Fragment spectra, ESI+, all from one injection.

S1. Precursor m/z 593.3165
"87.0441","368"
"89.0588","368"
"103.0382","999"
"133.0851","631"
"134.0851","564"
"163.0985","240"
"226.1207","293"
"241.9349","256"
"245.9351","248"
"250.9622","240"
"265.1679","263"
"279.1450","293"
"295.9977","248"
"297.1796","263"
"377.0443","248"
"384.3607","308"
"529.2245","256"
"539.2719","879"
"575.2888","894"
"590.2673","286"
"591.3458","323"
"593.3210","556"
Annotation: Fragments with one fitting formula: 103.0382 C4H7O3+, 89.0588 C4H9O2+, 87.0441 C4H7O2+. Possible markers: 89.0588 (polyethylene glycol unit). Formula: undetermined. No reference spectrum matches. Retention time: 2.9 min.

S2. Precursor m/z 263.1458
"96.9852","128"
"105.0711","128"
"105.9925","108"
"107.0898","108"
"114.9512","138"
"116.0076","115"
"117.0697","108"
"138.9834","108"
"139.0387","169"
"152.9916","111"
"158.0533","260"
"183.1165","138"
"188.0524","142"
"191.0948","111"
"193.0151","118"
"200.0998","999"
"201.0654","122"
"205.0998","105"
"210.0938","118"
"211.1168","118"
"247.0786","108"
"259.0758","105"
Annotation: Fragments with one fitting formula: 117.0697 C9H9+. Formula: undetermined. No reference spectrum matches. Retention time: 3.3 min.

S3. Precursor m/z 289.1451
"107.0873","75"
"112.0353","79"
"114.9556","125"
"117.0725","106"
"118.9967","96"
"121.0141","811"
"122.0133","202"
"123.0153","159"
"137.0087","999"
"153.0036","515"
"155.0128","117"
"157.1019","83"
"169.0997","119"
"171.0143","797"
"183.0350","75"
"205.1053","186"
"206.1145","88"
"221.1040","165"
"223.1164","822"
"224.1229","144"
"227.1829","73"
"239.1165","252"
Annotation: Formula: undetermined. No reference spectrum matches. Retention time: 3.5 min.

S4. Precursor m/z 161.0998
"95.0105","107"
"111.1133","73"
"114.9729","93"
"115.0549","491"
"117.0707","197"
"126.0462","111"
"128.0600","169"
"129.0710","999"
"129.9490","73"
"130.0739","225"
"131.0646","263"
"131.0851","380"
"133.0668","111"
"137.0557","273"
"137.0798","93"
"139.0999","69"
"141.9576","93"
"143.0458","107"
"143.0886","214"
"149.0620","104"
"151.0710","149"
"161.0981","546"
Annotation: Losses from the precursor: H2O to 143.0886. Formula: undetermined. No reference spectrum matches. Retention time: 3.5 min.

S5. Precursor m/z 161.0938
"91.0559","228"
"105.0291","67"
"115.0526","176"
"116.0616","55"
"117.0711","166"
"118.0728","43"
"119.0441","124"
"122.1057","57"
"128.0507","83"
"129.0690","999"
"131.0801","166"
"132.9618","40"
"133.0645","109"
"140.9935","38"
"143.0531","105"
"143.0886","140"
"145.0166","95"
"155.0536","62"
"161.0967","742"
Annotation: Losses from the precursor: C2H6O to 115.0526. Fragments with one fitting formula: 129.0690 C10H9+. Formula: undetermined. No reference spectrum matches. Retention time: 3.5 min.

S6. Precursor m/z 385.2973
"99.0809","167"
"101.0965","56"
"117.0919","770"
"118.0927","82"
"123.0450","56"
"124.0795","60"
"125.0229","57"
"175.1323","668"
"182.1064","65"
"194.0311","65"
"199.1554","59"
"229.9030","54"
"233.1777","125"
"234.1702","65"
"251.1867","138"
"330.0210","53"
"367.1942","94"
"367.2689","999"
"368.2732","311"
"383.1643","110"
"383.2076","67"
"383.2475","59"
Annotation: Fragments with one fitting formula: 101.0965 C6H13O+, 99.0809 C6H11O+. Formula: undetermined. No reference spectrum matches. Retention time: 3.6 min.

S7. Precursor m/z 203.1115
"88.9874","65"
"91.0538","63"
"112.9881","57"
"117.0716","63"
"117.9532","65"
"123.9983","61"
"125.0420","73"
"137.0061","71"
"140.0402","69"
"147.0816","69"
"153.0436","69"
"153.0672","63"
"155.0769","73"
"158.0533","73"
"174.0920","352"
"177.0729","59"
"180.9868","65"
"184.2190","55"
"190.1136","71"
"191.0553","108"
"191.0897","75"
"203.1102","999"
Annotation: Losses from the precursor: C2H7N to 158.0533. Formula: undetermined. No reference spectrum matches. Retention time: 3.7 min.

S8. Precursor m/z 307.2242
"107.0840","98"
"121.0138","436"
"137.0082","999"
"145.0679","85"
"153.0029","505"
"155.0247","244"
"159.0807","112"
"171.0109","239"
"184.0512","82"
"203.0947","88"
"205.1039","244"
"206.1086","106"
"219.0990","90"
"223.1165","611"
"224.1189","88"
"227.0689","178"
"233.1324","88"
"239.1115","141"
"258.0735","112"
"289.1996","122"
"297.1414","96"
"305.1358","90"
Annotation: Formula: undetermined. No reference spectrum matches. Retention time: 3.7 min.

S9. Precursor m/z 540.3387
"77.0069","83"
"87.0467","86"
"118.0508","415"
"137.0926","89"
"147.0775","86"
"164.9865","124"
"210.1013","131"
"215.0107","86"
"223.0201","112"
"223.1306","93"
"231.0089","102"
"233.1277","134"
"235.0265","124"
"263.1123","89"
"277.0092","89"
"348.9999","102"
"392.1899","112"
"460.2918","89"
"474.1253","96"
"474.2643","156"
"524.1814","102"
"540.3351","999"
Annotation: Formula: undetermined. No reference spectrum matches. Retention time: 3.7 min.

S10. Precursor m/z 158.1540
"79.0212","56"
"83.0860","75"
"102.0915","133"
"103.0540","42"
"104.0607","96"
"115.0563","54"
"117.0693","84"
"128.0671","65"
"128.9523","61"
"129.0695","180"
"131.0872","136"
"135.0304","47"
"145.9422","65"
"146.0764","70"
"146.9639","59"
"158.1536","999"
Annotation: Best ion formula, uncertain: C9H20NO+. The call may need more than this one scan. Retention time: 3.7 min.

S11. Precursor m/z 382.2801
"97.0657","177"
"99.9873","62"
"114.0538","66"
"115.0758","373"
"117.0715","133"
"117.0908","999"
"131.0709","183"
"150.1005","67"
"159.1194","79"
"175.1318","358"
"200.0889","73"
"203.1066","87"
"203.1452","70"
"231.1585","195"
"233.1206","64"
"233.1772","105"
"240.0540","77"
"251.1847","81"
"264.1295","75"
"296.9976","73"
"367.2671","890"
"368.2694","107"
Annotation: Fragments with one fitting formula: 131.0709 C6H11O3+, 115.0758 C6H11O2+. Tentative formulas, best first: C18H40NO7+ (score 0.47, explains 58%). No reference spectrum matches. Retention time: 3.7 min.

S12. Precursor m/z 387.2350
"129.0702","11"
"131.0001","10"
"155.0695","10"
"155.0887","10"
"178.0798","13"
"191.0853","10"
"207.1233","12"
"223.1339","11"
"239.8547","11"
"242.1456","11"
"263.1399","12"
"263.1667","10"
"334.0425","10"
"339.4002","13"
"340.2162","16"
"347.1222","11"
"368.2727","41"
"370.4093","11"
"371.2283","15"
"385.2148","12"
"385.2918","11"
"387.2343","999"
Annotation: Fragments with one fitting formula: 129.0702 C10H9+. Formula: undetermined. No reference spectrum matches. Retention time: 3.7 min.

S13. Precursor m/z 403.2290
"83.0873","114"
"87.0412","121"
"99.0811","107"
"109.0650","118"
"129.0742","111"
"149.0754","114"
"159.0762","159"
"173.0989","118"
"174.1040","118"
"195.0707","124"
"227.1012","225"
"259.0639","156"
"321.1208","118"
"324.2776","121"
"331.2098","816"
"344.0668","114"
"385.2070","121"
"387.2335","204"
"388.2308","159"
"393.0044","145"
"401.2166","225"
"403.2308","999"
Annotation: Composition C18H36NaO8+; not identified further. A better scan would help confirm this. Retention time: 3.7 min.

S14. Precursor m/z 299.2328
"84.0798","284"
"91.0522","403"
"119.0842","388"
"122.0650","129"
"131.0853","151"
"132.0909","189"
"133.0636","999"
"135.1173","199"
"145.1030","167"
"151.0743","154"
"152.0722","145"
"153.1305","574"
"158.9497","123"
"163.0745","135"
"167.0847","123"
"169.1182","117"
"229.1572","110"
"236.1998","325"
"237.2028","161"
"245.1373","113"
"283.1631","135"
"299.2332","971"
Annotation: Fragments with one fitting formula: 135.1173 C10H15+, 84.0798 C5H10N+. Possible markers: 84.0798 (lysine or pipecolate immonium). Formula: undetermined. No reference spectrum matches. Retention time: 3.9 min.

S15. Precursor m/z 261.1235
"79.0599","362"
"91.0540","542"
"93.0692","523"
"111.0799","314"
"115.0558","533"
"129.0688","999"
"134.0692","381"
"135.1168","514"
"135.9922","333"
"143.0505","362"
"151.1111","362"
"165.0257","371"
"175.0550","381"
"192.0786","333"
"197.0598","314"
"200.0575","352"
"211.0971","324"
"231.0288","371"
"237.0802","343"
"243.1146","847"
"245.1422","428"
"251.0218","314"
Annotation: Fragments with one fitting formula: 135.1168 C10H15+, 129.0688 C10H9+, 93.0692 C7H9+, 91.0540 C7H7+. Possible markers: 91.0540 (benzyl or tropylium). Formula: undetermined. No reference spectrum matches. Retention time: 3.9 min.

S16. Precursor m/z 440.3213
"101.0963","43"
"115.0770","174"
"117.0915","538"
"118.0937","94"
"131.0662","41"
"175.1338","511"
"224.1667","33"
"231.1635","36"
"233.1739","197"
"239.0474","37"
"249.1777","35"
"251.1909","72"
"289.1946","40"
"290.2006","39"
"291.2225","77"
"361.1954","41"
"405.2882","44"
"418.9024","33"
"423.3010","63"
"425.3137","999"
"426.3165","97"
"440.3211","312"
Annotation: Best ion formula, uncertain: C21H46NO8+. This ion alone may not settle the call. Retention time: 4.1 min.

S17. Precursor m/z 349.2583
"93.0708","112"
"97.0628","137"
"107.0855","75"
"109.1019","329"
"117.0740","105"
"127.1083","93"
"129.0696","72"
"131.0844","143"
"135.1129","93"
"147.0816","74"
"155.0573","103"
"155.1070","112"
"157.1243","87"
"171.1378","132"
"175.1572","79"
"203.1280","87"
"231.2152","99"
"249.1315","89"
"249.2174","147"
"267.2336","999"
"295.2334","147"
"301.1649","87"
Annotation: Best ion formula, uncertain: C18H37O6+. Retention time: 4.2 min.

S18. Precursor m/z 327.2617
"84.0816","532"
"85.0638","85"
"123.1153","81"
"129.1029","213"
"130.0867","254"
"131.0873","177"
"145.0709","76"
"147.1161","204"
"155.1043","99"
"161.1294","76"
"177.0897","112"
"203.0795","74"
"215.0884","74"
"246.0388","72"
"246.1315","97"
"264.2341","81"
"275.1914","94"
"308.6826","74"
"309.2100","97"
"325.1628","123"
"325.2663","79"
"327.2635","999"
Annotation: Best ion formula, uncertain: C18H35N2O3+. A better scan would help confirm this. Retention time: 4.4 min.

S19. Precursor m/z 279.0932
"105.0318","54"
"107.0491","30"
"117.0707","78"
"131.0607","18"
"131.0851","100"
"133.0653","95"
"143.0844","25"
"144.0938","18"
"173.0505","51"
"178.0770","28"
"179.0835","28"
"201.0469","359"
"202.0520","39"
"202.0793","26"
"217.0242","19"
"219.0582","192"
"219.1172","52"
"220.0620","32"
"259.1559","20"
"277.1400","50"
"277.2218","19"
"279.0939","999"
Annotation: Best ion formula, uncertain: C18H16OP+. A better scan would help confirm this. Retention time: 4.4 min.

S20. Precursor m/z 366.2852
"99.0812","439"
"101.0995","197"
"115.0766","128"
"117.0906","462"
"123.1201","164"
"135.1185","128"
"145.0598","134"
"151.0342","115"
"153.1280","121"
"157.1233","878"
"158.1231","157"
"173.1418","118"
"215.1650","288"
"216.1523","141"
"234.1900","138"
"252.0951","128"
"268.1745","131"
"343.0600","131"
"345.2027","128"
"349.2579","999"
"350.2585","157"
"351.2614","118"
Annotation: Losses from the precursor: NH3 to 349.2579. Fragments with one fitting formula: 153.1280 C10H17O+, 145.0598 C5H9N2O3+, 99.0812 C6H11O+. Formula: undetermined. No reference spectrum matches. Retention time: 4.6 min.

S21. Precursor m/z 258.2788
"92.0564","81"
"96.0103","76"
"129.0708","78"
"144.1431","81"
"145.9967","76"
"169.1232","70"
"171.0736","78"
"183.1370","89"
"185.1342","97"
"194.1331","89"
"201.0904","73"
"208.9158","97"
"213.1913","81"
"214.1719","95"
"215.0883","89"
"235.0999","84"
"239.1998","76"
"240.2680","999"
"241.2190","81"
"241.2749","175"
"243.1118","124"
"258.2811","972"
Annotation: Losses from the precursor: H2O to 240.2680. Tentative formulas, best first: C16H36NO+ (score 0.36, explains 21%). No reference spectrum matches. Retention time: 4.6 min.

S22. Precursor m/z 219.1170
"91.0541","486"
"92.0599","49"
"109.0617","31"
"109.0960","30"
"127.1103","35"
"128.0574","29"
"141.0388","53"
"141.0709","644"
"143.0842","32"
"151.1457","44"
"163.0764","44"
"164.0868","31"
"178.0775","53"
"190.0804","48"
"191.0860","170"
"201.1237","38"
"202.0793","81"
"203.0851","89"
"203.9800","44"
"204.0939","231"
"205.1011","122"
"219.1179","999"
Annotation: Best ion formula, uncertain: C17H15+. (p = 0.81). Retention time: 4.6 min.
Assigned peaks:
  91.0541 C7H7+
  191.0860 C15H11+ loss of C2H4
  203.0851 C16H11+ loss of CH4
  204.0939 C16H12+•
  205.1011 C16H13+ loss of CH2
  219.1179 C17H15+ (precursor)

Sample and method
MS platform: maXis
Study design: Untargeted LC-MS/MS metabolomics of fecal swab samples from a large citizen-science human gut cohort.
Run type: blank
Dataset: AmericanGut3K dataset
